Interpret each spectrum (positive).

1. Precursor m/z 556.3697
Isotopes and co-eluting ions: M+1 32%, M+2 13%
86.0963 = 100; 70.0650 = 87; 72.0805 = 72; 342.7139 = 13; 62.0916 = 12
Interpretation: Tentative composition C27H50N5O7+. A better scan would help confirm this. Retention 169 s. Collision energy 50.
Peaks: 70.0650: C4H8N+; 72.0805: C4H10N+; 86.0963: C5H12N+

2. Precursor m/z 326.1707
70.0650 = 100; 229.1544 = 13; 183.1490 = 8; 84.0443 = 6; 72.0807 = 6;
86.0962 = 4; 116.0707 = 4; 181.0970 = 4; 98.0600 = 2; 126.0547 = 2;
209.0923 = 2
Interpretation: Likely formula C15H23N3O5 ([M+H]+, ion C15H24N3O5+). The spectrum may be mixed. Retention 169 s. Collision energy 50.
Candidates for C15H23N3O5 [M+H]+, with the chance of each: CC(C)C(NC(=O)C1CCCN1C(=O)C1CCC(=O)N1)C(=O)O (in silico) (10%); other (90%)
Peaks: 70.0650: C4H8N+; 72.0807: C4H10N+; 84.0443: C4H6NO+; 183.1490: C10H19N2O+; 229.1544: C11H21N2O3+

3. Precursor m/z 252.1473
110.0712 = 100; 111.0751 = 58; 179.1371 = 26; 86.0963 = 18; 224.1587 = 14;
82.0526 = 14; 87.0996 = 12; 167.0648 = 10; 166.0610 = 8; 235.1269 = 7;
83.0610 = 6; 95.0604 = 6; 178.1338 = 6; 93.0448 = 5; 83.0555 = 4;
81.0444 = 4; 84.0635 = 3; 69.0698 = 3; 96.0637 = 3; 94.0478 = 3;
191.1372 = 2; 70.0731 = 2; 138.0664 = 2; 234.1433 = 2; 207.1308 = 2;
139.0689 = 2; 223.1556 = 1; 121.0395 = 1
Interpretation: By mass alone: 110.0712 C5H8N3+, 95.0604 C5H7N2+, 93.0448 C5H5N2+, 86.0963 C5H12N+. Formula: undetermined. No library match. The spectrum may be mixed. Retention 169 s. Collision energy 50.

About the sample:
Species: Escherichia coli
MS platform: Thermo Orbitrap Exploris 240
Time: 4 h
Strain: clinical isolate
Material: culture supernatant
Dose: 4x MIC
Title: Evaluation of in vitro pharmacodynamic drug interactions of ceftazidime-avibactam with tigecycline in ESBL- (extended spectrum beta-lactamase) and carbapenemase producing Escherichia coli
